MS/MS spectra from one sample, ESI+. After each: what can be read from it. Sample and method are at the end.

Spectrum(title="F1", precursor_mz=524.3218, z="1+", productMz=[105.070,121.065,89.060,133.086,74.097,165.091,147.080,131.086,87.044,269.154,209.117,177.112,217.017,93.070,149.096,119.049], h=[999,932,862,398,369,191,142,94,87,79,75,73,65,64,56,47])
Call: Tentative composition C28H46NO8+. Elutes at 9.3 min.
Assigned peaks: 269.154 = C18H21O2+; 165.091 = C10H13O2+; 149.096 = C10H13O+; 147.080 = C10H11O+; 131.086 = C10H11+; 121.065 = C8H9O+; 119.049 = C8H7O+; 105.070 = C8H9+; 93.070 = C7H9+; 87.044 = C4H7O2+

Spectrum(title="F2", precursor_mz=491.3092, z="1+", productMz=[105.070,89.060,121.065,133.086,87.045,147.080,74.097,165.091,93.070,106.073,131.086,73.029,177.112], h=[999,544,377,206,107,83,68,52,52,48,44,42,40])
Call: By mass alone: 133.086 C6H13O3+, 121.065 C8H9O+, 105.070 C8H9+, 93.070 C7H9+, 89.060 C4H9O2+, 87.045 C4H7O2+, 74.097 C4H12N+. Formula: undetermined. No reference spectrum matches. Elutes at 9.2 min.

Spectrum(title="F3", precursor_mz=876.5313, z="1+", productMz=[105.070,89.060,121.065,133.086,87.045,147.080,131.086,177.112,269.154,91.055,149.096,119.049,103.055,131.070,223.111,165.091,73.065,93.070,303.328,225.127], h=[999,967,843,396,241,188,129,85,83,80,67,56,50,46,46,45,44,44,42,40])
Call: Ion C44H78NO16+, likely [M+NH4]+ of C44H74O16; structure open. Elutes at 9.2 min.
Assigned peaks: 269.154 = C18H21O2+; 177.112 = C8H17O4+; 165.091 = C10H13O2+; 149.096 = C10H13O+; 147.080 = C10H11O+; 133.086 = C6H13O3+; 131.086 = C10H11+; 131.070 = C6H11O3+; 121.065 = C8H9O+; 119.049 = C8H7O+; 105.070 = C8H9+; 103.055 = C8H7+; 93.070 = C7H9+; 91.055 = C7H7+; 89.060 = C4H9O2+; 87.045 = C4H7O2+; 73.065 = C4H9O+

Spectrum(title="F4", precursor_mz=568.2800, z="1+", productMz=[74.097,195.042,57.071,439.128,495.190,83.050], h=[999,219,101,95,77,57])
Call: By mass alone: 83.050 C5H7O+, 74.097 C4H12N+. Formula: undetermined. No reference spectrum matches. Elutes at 9.3 min.

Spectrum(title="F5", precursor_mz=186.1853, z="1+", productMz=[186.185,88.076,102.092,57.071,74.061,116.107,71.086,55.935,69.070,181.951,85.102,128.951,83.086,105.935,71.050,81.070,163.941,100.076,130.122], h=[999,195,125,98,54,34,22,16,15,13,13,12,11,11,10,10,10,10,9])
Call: Likely undecanamide, CCCCCCCCCCC(N)=O or a close isomer (C11H23NO, [M+H]+). Likely class: Fatty Acyls. Elutes at 9.2 min.
Assigned peaks: 186.185 = precursor; 130.122 = C7H16NO+ (C4H8 lost); 116.107 = C6H14NO+ (C5H10 lost); 102.092 = C5H12NO+ (C6H12 lost); 100.076 = C5H10NO+ (C6H14 lost); 88.076 = C4H10NO+ (C7H14 lost); 85.102 = C6H13+ (C5H11NO lost); 83.086 = C6H11+ (C5H13NO lost); 81.070 = C6H9+ (C5H15NO lost); 74.061 = C3H8NO+ (C8H16 lost); 71.086 = C5H11+ (C6H13NO lost); 71.050 = C4H7O+ (C7H17N lost); 69.070 = C5H9+ (C6H15NO lost); 57.071 = C4H9+ (C7H15NO lost)
Ranked candidates for C11H23NO [M+H]+: undecanamide, CCCCCCCCCCC(N)=O: 73%; none of these: 27%

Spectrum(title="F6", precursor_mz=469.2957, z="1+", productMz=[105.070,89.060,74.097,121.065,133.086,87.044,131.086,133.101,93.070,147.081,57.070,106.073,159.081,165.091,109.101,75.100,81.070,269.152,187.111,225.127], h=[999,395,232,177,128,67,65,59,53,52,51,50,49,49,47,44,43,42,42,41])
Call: By mass alone: 147.081 C10H11O+, 133.086 C6H13O3+, 131.086 C10H11+, 121.065 C8H9O+, 105.070 C8H9+, 93.070 C7H9+, 89.060 C4H9O2+, 87.044 C4H7O2+, 74.097 C4H12N+, 57.070 C4H9+. Formula: undetermined. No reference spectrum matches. Elutes at 9.1 min.

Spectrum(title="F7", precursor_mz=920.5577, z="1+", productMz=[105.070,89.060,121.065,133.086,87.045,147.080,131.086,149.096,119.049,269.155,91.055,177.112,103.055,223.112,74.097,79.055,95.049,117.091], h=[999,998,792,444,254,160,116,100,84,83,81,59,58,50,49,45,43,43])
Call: Ion C46H82NO17+, likely [M+NH4]+ of C46H78O17; structure open. Elutes at 9.2 min.
Assigned peaks: 269.155 = C18H21O2+; 223.112 = C16H15O+; 177.112 = C8H17O4+; 149.096 = C10H13O+; 147.080 = C10H11O+; 133.086 = C6H13O3+; 131.086 = C10H11+; 121.065 = C8H9O+; 119.049 = C8H7O+; 117.091 = C6H13O2+; 105.070 = C8H9+; 103.055 = C8H7+; 95.049 = C6H7O+; 91.055 = C7H7+; 89.060 = C4H9O2+; 87.045 = C4H7O2+; 79.055 = C6H7+

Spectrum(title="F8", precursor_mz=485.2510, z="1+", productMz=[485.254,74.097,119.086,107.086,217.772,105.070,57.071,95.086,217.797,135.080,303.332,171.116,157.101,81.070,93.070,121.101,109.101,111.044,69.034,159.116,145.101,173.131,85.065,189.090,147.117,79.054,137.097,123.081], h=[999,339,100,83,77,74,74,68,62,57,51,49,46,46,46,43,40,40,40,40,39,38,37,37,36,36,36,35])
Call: Tentative composition C26H38NaO7+. Elutes at 9.3 min.
Assigned peaks: 485.254 = precursor; 189.090 = C10H14NaO2+; 171.116 = C13H15+; 157.101 = C12H13+; 147.117 = C11H15+; 145.101 = C11H13+; 137.097 = C9H13O+; 135.080 = C9H11O+; 123.081 = C8H11O+; 121.101 = C9H13+; 119.086 = C9H11+; 111.044 = C6H7O2+; 109.101 = C8H13+; 107.086 = C8H11+; 105.070 = C8H9+; 95.086 = C7H11+; 93.070 = C7H9+; 85.065 = C5H9O+; 81.070 = C6H9+; 79.054 = C6H7+; 69.034 = C4H5O+; 57.071 = C4H9+

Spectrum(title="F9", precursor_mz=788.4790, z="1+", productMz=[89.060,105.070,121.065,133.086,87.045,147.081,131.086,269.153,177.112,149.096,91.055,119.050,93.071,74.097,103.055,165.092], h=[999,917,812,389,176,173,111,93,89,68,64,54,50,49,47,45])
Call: Ion C40H70NO14+, likely [M+NH4]+ of C40H66O14; structure open. Elutes at 9.2 min.
Assigned peaks: 177.112 = C8H17O4+; 165.092 = C10H13O2+; 149.096 = C10H13O+; 147.081 = C10H11O+; 133.086 = C6H13O3+; 131.086 = C10H11+; 121.065 = C8H9O+; 119.050 = C8H7O+; 105.070 = C8H9+; 103.055 = C8H7+; 93.071 = C7H9+; 91.055 = C7H7+; 89.060 = C4H9O2+; 87.045 = C4H7O2+

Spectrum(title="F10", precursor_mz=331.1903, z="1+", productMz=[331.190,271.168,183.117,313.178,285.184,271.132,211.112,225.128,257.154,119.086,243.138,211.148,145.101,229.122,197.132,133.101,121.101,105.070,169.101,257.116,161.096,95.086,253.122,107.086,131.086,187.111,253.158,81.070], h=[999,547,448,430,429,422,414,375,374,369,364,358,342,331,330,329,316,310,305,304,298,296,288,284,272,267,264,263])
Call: Composition C20H27O4+; not identified further. Elutes at 9.3 min.
Assigned peaks: 331.190 = precursor; 257.154 = C17H21O2+ (C3H6O2 lost); 229.122 = C15H17O2+ (C5H10O2 lost); 225.128 = C16H17O+ (C4H10O3 lost); 211.148 = C16H19+ (C4H8O4 lost); 211.112 = C15H15O+ (C5H12O3 lost); 197.132 = C15H17+ (C5H10O4 lost); 183.117 = C14H15+ (C6H12O4 lost); 169.101 = C13H13+ (C7H14O4 lost); 161.096 = C11H13O+ (C9H14O3 lost); 145.101 = C11H13+ (C9H14O4 lost); 133.101 = C10H13+ (C10H14O4 lost); 131.086 = C10H11+; 121.101 = C9H13+; 119.086 = C9H11+; 107.086 = C8H11+; 105.070 = C8H9+; 95.086 = C7H11+; 81.070 = C6H9+

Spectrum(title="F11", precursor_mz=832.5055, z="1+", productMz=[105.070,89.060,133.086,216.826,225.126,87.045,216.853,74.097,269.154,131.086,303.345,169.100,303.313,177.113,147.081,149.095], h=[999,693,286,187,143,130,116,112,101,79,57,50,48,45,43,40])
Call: Ion C42H74NO15+, likely [M+NH4]+ of C42H70O15; structure open. Elutes at 9.2 min.
Assigned peaks: 269.154 = C18H21O2+; 177.113 = C8H17O4+; 147.081 = C10H11O+; 133.086 = C6H13O3+; 131.086 = C10H11+; 105.070 = C8H9+; 89.060 = C4H9O2+; 87.045 = C4H7O2+
Ranked candidates for C42H70O15 [M+NH4]+: OCCOCCOCCOCCOCCOCCOCCOCCOCCOCCOCCOCCOCCOCCOc1ccc(CCc2ccccc2)cc1 (in silico): 7%; CC(c1ccccc1)c1ccc(OCCOCCOCCOCCOCCOCCOCCOCCOCCOCCOCCOCCOCCOCCO)cc1 (in silico): 3%; none of these: 90%

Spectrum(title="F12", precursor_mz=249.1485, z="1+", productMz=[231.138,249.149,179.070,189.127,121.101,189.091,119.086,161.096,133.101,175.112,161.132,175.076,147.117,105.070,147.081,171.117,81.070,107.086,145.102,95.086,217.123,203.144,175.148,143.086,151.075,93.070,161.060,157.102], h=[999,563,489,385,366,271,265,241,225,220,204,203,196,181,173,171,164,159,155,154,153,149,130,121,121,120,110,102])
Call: Ion C15H21O3+, likely [M+H]+ of C15H20O3; structure open. Elutes at 9.3 min.
Assigned peaks: 249.149 = precursor; 231.138 = C15H19O2+ (H2O lost); 217.123 = C14H17O2+ (CH4O lost); 203.144 = C14H19O+ (CH2O2 lost); 189.127 = C13H17O+ (C2H4O2 lost); 189.091 = C12H13O2+ (C3H8O lost); 179.070 = C10H11O3+ (C5H10 lost); 175.148 = C13H19+ (C2H2O3 lost); 175.112 = C12H15O+ (C3H6O2 lost); 175.076 = C11H11O2+ (C4H10O lost); 171.117 = C13H15+ (C2H6O3 lost); 161.132 = C12H17+ (C3H4O3 lost); 161.096 = C11H13O+ (C4H8O2 lost); 161.060 = C10H9O2+ (C5H12O lost); 157.102 = C12H13+ (C3H8O3 lost); 151.075 = C9H11O2+ (C6H10O lost); 147.117 = C11H15+ (C4H6O3 lost); 147.081 = C10H11O+ (C5H10O2 lost); 145.102 = C11H13+ (C4H8O3 lost); 143.086 = C11H11+ (C4H10O3 lost); 133.101 = C10H13+ (C5H8O3 lost); 121.101 = C9H13+ (C6H8O3 lost); 119.086 = C9H11+ (C6H10O3 lost); 107.086 = C8H11+ (C7H10O3 lost); 105.070 = C8H9+ (C7H12O3 lost); 95.086 = C7H11+ (C8H10O3 lost); 93.070 = C7H9+ (C8H12O3 lost); 81.070 = C6H9+ (C9H12O3 lost)

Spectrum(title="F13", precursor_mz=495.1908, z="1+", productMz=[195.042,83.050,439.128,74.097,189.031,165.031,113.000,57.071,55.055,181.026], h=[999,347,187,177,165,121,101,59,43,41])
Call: Likely metal adduct ion. This scan alone may not settle the call. Elutes at 9.3 min.

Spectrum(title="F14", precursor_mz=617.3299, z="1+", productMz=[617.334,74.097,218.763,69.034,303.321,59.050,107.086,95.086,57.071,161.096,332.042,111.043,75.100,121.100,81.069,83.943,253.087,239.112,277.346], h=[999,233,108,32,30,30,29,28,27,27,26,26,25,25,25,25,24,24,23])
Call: Tentative composition C32H50NaO10+. This ion alone may not settle the call. Elutes at 9.2 min.

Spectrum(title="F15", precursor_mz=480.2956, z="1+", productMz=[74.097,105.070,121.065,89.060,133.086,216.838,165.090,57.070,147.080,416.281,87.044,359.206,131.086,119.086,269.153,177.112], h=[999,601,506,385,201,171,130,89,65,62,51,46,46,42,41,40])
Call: Composition C26H42NO7+; not identified further. This scan alone may not settle the call. Elutes at 9.3 min.
Assigned peaks: 416.281 = C25H38NO4+ (CH2O2 + H2O lost); 147.080 = C10H11O+; 131.086 = C10H11+; 121.065 = C8H9O+; 119.086 = C9H11+; 105.070 = C8H9+; 87.044 = C4H7O2+; 57.070 = C4H9+

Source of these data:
Source given for the study: environmental samples
Acquired on: Q Exactive HF
Preparation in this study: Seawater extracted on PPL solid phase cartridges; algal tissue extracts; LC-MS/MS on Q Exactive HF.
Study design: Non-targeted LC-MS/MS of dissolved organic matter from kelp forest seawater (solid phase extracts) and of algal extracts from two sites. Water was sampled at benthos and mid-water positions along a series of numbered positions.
This injection: material: seawater dissolved organic matter; setting: kelp forest site 2; water position: Mid_water; extract: PPL solid phase extraction
Project: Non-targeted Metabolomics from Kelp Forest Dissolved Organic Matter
